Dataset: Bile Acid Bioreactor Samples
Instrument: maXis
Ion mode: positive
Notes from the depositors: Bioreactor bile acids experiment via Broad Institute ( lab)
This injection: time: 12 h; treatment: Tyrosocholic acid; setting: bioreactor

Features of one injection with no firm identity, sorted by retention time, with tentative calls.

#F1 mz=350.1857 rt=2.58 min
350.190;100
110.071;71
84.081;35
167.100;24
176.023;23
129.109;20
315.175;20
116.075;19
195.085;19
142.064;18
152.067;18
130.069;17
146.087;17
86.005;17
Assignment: Fragments with one fitting formula: 84.081 C5H10N+. Commonly read as 84.081 (lysine or pipecolate immonium), though other structures fit.

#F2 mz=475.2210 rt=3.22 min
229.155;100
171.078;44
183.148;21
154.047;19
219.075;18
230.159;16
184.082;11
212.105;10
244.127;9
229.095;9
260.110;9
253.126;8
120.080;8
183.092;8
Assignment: Likely formula C20H34N4O7S ([M+H]+, ion C20H35N4O7S+). A better scan would help confirm this. Estimated probability 0.90.
Peak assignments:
- 120.080 C8H10N+
- 171.078 C7H11N2O3+
- 183.148 C10H19N2O+
- 184.082 C5H14NO6+
- 219.075 C11H11N2O3+
- 229.155 C11H21N2O3+
- 244.127 C10H18N3O4+
Ranked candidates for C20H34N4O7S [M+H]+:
- CCC(C)C(NC(=O)C1CCCN1C(=O)C(CCSC)NC(=O)C(N)CC(=O)O)C(=O)O (in silico) 8%
- CSCCC(NC(=O)C(N)CC(=O)O)C(=O)N1CCCC1C(=O)NC(CC(C)C)C(=O)O (in silico) 3%
- none of these 89%

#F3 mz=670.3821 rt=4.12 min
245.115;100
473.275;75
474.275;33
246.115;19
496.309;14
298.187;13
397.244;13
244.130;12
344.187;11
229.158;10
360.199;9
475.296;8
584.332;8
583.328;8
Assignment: Tentative formulas, best first: C34H56NO12+ (score 0.23, explains 93%).

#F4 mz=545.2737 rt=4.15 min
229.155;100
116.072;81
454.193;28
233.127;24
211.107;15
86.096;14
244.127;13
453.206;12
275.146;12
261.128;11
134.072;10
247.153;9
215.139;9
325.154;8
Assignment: Fragments with one fitting formula: 116.072 C5H10NO2+, 86.096 C5H12N+.
